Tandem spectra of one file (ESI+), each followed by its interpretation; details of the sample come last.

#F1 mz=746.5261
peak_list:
  89.0598: 0.17  # C4H9O2+
  133.0860: 0.10  # C6H13O3+
  227.2008: 1.00  # C14H27O2+
Identity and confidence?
[M+NH4]+ of C36H72O14; a weak lead is CCCCCCCCCCCC(=O)OCCOCCOCCOCCOCCOCCOCCOCCOCCOCCOCCOCCO or something close to it. Class: Fatty Acyls. Estimated probability 0.69. Elutes at 10.5 min.
Possible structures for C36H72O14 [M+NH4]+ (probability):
  CCCCCCCCCCCC(=O)OCCOCCOCCOCCOCCOCCOCCOCCOCCOCCOCCOCCO 0.69
  other 0.31

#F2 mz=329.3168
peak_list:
  268.2640: 1.00  # C17H34NO+ (loss of C2H7NO)
  329.3172: 0.10  # C19H41N2O2+ (precursor)
Annotation?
[M+H]+ of C19H40N2O2; probably N,N-dimethyl-3-(tetradecanoylamino)propan-1-amine oxide, CCCCCCCCCCCCCC(=O)NCCC[N+](C)(C)[O-] or a near isomer. Class: Fatty Acyls. Estimated probability 0.71. Elutes at 9.7 min.
Possible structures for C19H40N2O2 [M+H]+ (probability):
  N,N-dimethyl-3-(tetradecanoylamino)propan-1-amine oxide, CCCCCCCCCCCCCC(=O)NCCC[N+](C)(C)[O-] 0.71
  other 0.29

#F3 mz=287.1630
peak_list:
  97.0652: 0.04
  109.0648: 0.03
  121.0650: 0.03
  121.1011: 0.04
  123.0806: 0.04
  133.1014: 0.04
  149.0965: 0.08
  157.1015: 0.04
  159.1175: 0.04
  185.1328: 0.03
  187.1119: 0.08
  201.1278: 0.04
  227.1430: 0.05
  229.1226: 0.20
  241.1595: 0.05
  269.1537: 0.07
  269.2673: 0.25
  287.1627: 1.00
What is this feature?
Neutral losses: C2H4O2 to 227.1430. By mass alone: 157.1015 C12H13+, 149.0965 C10H13O+, 133.1014 C10H13+, 121.1011 C9H13+, 121.0650 C8H9O+, 109.0648 C7H9O+, 97.0652 C6H9O+. Elutes at 9.5 min.

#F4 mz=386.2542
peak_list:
  87.0443: 0.33  # C4H7O2+
  95.0856: 0.05  # C7H11+
  97.0648: 0.04  # C6H9O+
  109.0649: 0.04  # C7H9O+
  111.0803: 0.04  # C7H11O+
  121.0650: 0.33  # C8H9O+
  123.0419: 0.04
  123.0806: 0.06
  163.0753: 0.13  # C10H11O2+
  177.1275: 0.49  # C12H17O+
  207.1018: 1.00  # C12H15O3+
  263.1646: 0.20
  313.1648: 0.18  # C16H25O6+ (loss of C4H11N)
  345.1670: 0.05
Which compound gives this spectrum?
[M+NH4]+ of C20H32O6, probably Cc1cc(CCC(=O)OCCOCCOCCO)cc(C(C)(C)C)c1O. Class: Benzene and substituted derivatives. Estimated probability 0.78. Elutes at 8.8 min.
Possible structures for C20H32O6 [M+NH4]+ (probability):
  Cc1cc(CCC(=O)OCCOCCOCCO)cc(C(C)(C)C)c1O 0.78
  other 0.22

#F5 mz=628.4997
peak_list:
  83.0856: 0.07  # C6H11+
  85.1015: 0.18  # C6H13+
  89.0599: 1.00  # C4H9O2+
  95.0857: 0.08  # C7H11+
  97.0649: 0.07  # C6H9O+
  97.1015: 0.09  # C7H13+
  109.1015: 0.07  # C8H13+
  111.0808: 0.05  # C7H11O+
  111.1171: 0.06  # C8H15+
  117.0909: 0.08  # C6H13O2+
  123.0421: 0.08
  123.0804: 0.08
  123.1169: 0.08  # C9H15+
  133.0860: 0.50  # C6H13O3+
  177.1126: 0.18  # C8H17O4+
  285.2772: 0.05
  415.2577: 0.05
  611.4713: 0.05
Annotation?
[M+NH4]+ of C32H66O10; a weak lead is CCCCCCCCCCCCCCOCCOCCOCCOCCOCCOCCOCCOCCOCCO or something close to it. Estimated probability 0.66. Elutes at 11.3 min.
Possible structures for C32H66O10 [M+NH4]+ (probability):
  CCCCCCCCCCCCCCOCCOCCOCCOCCOCCOCCOCCOCCOCCO 0.66
  other 0.34

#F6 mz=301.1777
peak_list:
  81.0702: 0.07  # C6H9+
  89.0598: 0.06
  95.0857: 0.15  # C7H11+
  97.0650: 0.12  # C6H9O+
  99.0439: 0.07  # C5H7O2+
  101.0599: 0.09  # C5H9O2+
  107.0856: 0.08  # C8H11+
  109.0649: 0.06  # C7H9O+
  109.1014: 0.11  # C8H13+
  111.0441: 0.06  # C6H7O2+
  111.0805: 0.07  # C7H11O+
  119.0856: 0.07  # C9H11+
  123.0419: 0.07  # C5H8NaO2+
  123.0807: 0.09
  171.1169: 0.08  # C13H15+
  269.1532: 0.07
  283.2831: 0.08
  301.1778: 1.00  # C17H26NaO3+ (precursor)
What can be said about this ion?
Ion formula probably C17H26NaO3+. Another ion of the same compound would help confirm this. Estimated probability 0.85. Elutes at 10.4 min.

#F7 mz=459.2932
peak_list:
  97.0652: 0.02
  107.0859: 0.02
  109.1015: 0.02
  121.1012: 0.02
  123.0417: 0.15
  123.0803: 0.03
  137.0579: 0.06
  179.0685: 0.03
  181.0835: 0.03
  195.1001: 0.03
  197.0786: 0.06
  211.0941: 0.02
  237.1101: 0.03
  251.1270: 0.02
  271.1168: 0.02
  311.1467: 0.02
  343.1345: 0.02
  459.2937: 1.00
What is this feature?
Candidate ion formulas, none certain: C22H44NaO8+ 0.19. By mass alone: 121.1012 C9H13+, 109.1015 C8H13+, 107.0859 C8H11+, 97.0652 C6H9O+. Elutes at 10.1 min.

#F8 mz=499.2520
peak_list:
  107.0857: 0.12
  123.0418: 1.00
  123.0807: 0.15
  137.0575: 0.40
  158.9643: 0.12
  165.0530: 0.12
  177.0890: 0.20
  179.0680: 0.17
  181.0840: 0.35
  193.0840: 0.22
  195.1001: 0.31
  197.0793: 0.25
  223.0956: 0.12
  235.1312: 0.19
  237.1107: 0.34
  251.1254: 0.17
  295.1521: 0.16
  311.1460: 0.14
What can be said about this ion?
By mass alone: 107.0857 C8H11+. Elutes at 9.7 min.

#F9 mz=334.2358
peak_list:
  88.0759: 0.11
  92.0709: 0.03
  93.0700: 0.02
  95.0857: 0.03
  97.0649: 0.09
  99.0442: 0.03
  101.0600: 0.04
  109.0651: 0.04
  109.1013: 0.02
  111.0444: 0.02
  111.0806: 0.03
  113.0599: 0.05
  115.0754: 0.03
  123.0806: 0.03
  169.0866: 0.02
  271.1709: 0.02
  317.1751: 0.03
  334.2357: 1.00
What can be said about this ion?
By mass alone: 169.0866 C9H13O3+, 115.0754 C6H11O2+, 113.0599 C6H9O2+, 111.0806 C7H11O+, 111.0444 C6H7O2+, 109.1013 C8H13+, 109.0651 C7H9O+, 101.0600 C5H9O2+, 99.0442 C5H7O2+, 97.0649 C6H9O+, 95.0857 C7H11+, 93.0700 C7H9+, 92.0709 C3H10NO2+, 88.0759 C4H10NO+. Elutes at 9.6 min.

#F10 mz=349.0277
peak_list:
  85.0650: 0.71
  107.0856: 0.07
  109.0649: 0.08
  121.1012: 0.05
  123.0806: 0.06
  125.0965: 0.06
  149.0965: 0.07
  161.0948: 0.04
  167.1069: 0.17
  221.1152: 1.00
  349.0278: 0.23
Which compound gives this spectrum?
By mass alone: 125.0965 C8H13O+, 109.0649 C7H9O+, 107.0856 C8H11+, 85.0650 C5H9O+. Elutes at 9.1 min.

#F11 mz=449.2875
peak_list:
  91.0574: 0.03
  95.0856: 0.05  # C7H11+
  97.0650: 0.05  # C6H9O+
  109.0646: 0.03  # C7H9O+
  115.0756: 0.05  # C6H11O2+
  121.1011: 0.03  # C9H13+
  123.0418: 0.09  # C5H8NaO2+
  123.0807: 0.09
  137.0965: 0.03  # C9H13O+
  193.0844: 0.05  # C9H14NaO3+
  237.1090: 0.03
  277.1786: 0.03  # C15H26NaO3+
  333.2766: 0.08  # C20H38NaO2+
  337.1625: 0.03  # C16H26NaO6+
  363.0251: 0.04
  391.2074: 0.03
  391.3188: 0.15
  449.2870: 1.00  # C24H42NaO6+ (precursor)
Which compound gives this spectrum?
Ion C24H42NaO6+, likely [M+Na]+ of C24H42O6; structure open. Another ion of the same compound would help confirm this. Estimated probability 0.77. Elutes at 10.9 min.

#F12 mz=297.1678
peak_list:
  93.0700: 0.28  # C7H9+
  95.0854: 0.31  # C7H11+
  97.0649: 0.20  # C6H9O+
  105.0699: 0.37  # C8H9+
  107.0855: 0.19  # C8H11+
  109.1013: 0.30  # C8H13+
  111.0806: 0.23  # C7H11O+
  119.0856: 0.20  # C9H11+
  121.1014: 0.28  # C9H13+
  123.0423: 0.19  # C5H8NaO2+
  123.0807: 0.41
  133.1013: 0.51  # C10H13+
  137.0964: 0.19  # C9H13O+
  151.1121: 0.21  # C10H15O+
  209.0785: 0.21  # C9H14NaO4+ (loss of C5H12O)
  223.0943: 0.20  # C10H16NaO4+ (loss of C4H10O)
  232.9290: 0.20
  297.1677: 1.00  # C14H26NaO5+ (precursor)
Annotation?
Ion formula probably C14H26NaO5+. Another ion of the same compound would help confirm this. Estimated probability 0.67. Elutes at 8.8 min.

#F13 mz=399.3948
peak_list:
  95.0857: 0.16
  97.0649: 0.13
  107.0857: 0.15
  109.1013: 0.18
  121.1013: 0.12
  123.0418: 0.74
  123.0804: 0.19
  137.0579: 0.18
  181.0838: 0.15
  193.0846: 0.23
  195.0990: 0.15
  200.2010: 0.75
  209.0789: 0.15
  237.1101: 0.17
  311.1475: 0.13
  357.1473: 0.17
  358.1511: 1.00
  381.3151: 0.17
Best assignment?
The ion at 200.2010 would be the monomer if this is a proton-bound dimer. By mass alone: 121.1013 C9H13+, 109.1013 C8H13+, 107.0857 C8H11+, 97.0649 C6H9O+, 95.0857 C7H11+. Elutes at 10.1 min.

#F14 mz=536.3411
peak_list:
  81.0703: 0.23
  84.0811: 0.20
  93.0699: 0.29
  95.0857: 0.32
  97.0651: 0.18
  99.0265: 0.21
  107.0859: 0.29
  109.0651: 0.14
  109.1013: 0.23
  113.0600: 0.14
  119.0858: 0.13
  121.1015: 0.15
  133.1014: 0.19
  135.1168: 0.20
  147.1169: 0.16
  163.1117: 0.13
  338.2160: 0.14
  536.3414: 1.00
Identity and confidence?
Candidate ion formulas, none certain: C30H50NO5S+ 0.86. Assuming C30H50NO5S+: assigned ions: 338.2160 C19H32NO2S+, 163.1117 C11H15O+, 147.1169 C11H15+, 135.1168 C10H15+, 133.1014 C10H13+, 121.1015 C9H13+, 119.0858 C9H11+, 113.0600 C6H9O2+, 109.1013 C8H13+, 109.0651 C7H9O+, 107.0859 C8H11+, 99.0265 C5H7S+, 97.0651 C6H9O+, 95.0857 C7H11+, 93.0699 C7H9+, 84.0811 C5H10N+, 81.0703 C6H9+. Elutes at 9.0 min.

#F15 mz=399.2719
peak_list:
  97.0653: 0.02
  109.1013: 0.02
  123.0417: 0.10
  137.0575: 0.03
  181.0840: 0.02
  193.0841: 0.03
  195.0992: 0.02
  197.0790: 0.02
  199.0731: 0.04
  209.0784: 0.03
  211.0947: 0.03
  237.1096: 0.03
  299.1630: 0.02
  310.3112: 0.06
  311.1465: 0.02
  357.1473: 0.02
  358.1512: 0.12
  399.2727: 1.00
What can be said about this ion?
By mass alone: 109.1013 C8H13+, 97.0653 C6H9O+. Elutes at 10.7 min.

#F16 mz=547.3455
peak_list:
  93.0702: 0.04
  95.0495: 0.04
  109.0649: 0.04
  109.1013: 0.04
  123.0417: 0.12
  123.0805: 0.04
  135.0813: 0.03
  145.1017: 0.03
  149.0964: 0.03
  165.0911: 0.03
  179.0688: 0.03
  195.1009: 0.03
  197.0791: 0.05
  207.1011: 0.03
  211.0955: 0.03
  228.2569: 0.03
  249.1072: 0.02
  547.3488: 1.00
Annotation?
By mass alone: 165.0911 C10H13O2+, 149.0964 C10H13O+, 145.1017 C11H13+, 109.1013 C8H13+, 109.0649 C7H9O+, 95.0495 C6H7O+, 93.0702 C7H9+. Elutes at 9.5 min.

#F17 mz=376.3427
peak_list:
  83.0856: 0.01  # C6H11+
  88.0760: 0.02  # C4H10NO+
  91.0544: 0.02  # C7H7+
  95.0855: 0.03  # C7H11+
  97.0649: 0.05  # C6H9O+
  99.0441: 0.04  # C5H7O2+
  101.0598: 0.02  # C5H9O2+
  102.0915: 0.12  # C5H12NO+
  109.0647: 0.02  # C7H9O+
  109.1012: 0.02  # C8H13+
  111.0439: 0.02  # C6H7O2+
  111.0804: 0.02  # C7H11O+
  113.0598: 0.03  # C6H9O2+
  115.0752: 0.02  # C6H11O2+
  121.1012: 0.02  # C9H13+
  123.0807: 0.03
  134.1176: 0.08  # C6H16NO2+
  376.3427: 1.00  # C21H46NO4+ (precursor)
Which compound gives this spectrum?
Ion formula probably C21H46NO4+. Estimated probability 0.56. Elutes at 9.9 min.

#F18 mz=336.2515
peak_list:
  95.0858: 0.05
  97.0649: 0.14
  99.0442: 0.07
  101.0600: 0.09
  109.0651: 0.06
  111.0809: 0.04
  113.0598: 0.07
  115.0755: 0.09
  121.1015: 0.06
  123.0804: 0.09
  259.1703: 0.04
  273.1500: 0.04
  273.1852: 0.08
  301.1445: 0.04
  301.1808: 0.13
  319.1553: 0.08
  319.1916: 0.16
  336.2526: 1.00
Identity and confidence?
By mass alone: 121.1015 C9H13+, 115.0755 C6H11O2+, 113.0598 C6H9O2+, 111.0809 C7H11O+, 109.0651 C7H9O+, 101.0600 C5H9O2+, 99.0442 C5H7O2+, 97.0649 C6H9O+, 95.0858 C7H11+. Elutes at 9.0 min.

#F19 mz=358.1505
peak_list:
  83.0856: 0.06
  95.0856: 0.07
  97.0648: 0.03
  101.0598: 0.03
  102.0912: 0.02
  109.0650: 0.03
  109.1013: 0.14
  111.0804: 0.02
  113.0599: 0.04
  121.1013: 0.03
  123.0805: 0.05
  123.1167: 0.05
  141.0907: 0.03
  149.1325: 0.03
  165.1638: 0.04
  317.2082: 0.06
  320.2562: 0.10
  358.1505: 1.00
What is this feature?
By mass alone: 149.1325 C11H17+, 141.0907 C8H13O2+, 123.1167 C9H15+, 121.1013 C9H13+, 113.0599 C6H9O2+, 111.0804 C7H11O+, 109.1013 C8H13+, 109.0650 C7H9O+, 102.0912 C5H12NO+, 101.0598 C5H9O2+, 97.0648 C6H9O+, 95.0856 C7H11+, 83.0856 C6H11+. Elutes at 10.5 min.

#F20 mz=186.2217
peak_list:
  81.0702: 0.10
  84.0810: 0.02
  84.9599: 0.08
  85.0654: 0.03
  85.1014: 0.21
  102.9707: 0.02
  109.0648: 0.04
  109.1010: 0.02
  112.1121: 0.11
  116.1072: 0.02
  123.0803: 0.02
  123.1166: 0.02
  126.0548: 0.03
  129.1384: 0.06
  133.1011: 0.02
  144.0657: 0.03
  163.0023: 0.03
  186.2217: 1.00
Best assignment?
The ion is C12H28N+. Elutes at 8.8 min.

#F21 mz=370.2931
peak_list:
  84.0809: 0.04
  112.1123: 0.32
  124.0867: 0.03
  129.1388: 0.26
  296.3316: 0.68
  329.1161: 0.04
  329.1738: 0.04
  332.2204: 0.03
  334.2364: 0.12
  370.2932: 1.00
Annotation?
The ion is C19H41NNaO4+. Another ion of the same compound would help confirm this. Elutes at 9.4 min.

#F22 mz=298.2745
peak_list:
  81.0701: 0.85  # C6H9+
  83.0858: 0.59  # C6H11+
  93.0701: 0.46  # C7H9+
  95.0857: 0.71  # C7H11+
  97.1013: 0.48  # C7H13+
  107.0856: 0.65  # C8H11+
  109.0649: 0.55  # C7H9O+
  109.1013: 0.93  # C8H13+
  111.0803: 0.43  # C7H11O+
  121.1014: 0.73  # C9H13+
  123.0803: 0.44
  123.1176: 0.54  # C9H15+
  133.1011: 0.39  # C10H13+
  147.1169: 0.47  # C11H15+
  249.1482: 0.65
  257.1157: 1.00
  263.1633: 0.54
  263.2011: 0.55
What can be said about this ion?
Ion formula probably C18H36NO2+. Estimated probability 0.88. Elutes at 9.5 min.

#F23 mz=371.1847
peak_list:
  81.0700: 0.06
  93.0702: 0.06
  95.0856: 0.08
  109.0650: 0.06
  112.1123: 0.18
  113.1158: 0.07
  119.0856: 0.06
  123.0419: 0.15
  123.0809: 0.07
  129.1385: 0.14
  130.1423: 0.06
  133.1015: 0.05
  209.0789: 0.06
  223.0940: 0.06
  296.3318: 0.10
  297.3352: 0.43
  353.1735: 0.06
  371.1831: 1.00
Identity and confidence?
Neutral losses: H2O to 353.1735. By mass alone: 133.1015 C10H13+, 129.1385 C7H17N2+, 119.0856 C9H11+, 112.1123 C7H14N+, 109.0650 C7H9O+, 95.0856 C7H11+, 93.0702 C7H9+, 81.0700 C6H9+. Elutes at 8.9 min.

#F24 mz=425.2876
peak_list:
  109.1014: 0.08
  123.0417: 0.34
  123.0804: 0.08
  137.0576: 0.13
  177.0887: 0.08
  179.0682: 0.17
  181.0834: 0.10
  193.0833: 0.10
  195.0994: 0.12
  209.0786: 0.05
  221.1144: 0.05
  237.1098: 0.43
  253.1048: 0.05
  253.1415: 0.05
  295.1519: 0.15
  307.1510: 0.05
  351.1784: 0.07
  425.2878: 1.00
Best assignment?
Candidate ion formulas, none certain: C22H42NaO6+ 0.11. By mass alone: 109.1014 C8H13+. Elutes at 11.2 min.

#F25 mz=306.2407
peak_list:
  79.0547: 0.02  # C6H7+
  91.0544: 0.04  # C7H7+
  92.0578: 0.03
  93.0702: 0.03  # C7H9+
  95.0493: 0.02  # C6H7O+
  97.0651: 0.09  # C6H9O+
  99.0442: 0.07  # C5H7O2+
  101.0600: 0.07  # C5H9O2+
  109.0649: 0.03  # C7H9O+
  111.0806: 0.08  # C7H11O+
  113.0598: 0.15  # C6H9O2+
  121.1012: 0.02  # C9H13+
  123.0804: 0.06
  135.0808: 0.02  # C9H11O+
  137.0965: 0.03  # C9H13O+
  265.1049: 0.02
  289.1804: 0.02
  306.2411: 1.00  # C17H33NNaO2+ (precursor)
Annotation?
Ion formula probably C17H33NNaO2+. Estimated probability 0.51. Elutes at 10.3 min.

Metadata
Source given for the study: environmental samples
Instrument: Q Exactive
Sample metadata: material: seawater dissolved organic matter extract; time: initial; extract: PPL solid-phase extraction, methanol eluate; setting: dark incubation experiment
Data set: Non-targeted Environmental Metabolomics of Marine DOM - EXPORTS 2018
